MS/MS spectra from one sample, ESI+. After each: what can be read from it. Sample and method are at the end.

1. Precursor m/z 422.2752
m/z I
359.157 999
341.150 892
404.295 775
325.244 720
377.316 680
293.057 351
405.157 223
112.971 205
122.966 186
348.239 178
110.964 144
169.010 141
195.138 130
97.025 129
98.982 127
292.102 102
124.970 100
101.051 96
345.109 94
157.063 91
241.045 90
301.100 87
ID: The ion is C20H40NO8+. A better scan would help confirm this. Much of the strong signal is not assigned to this ion. Retention time: 3.1 min.

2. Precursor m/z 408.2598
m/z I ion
99.044 999 C5H7O2+
97.065 706 C6H9O+
133.086 510 C6H13O3+
408.262 443 C19H38NO8+ precursor
123.080 427 C8H11O+
363.311 422
195.122 383 C8H19O5+
113.060 327 C6H9O2+
101.060 321 C5H9O2+
111.081 265 C7H11O+
115.075 261 C6H11O2+
131.070 176 C6H11O3+
139.075 176 C8H11O2+
157.086 169 C8H13O3+
109.065 156 C7H9O+
95.049 155 C6H7O+
153.091 131 C9H13O2+
95.085 103 C7H11+
109.102 97 C8H13+
125.096 90 C8H13O+
137.097 90 C9H13O+
125.060 88 C7H9O2+
ID: Likely formula C19H34O8 ([M+NH4]+, ion C19H38NO8+). Retention time: 3.2 min.

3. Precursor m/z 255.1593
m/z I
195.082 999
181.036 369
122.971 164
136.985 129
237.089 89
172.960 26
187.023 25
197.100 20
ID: The ion is C14H23O4+. A better scan would help confirm this. Much of the strong signal is not assigned to this ion. Retention time: 3.3 min.

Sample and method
Sample origin: Homo sapiens
MS platform: LTQ Orbitrap Velos
Method: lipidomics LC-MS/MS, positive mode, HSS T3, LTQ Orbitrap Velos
Treatment: mock infection (no virus)
Material: primary lung fibroblasts
Time: 0 h
Study: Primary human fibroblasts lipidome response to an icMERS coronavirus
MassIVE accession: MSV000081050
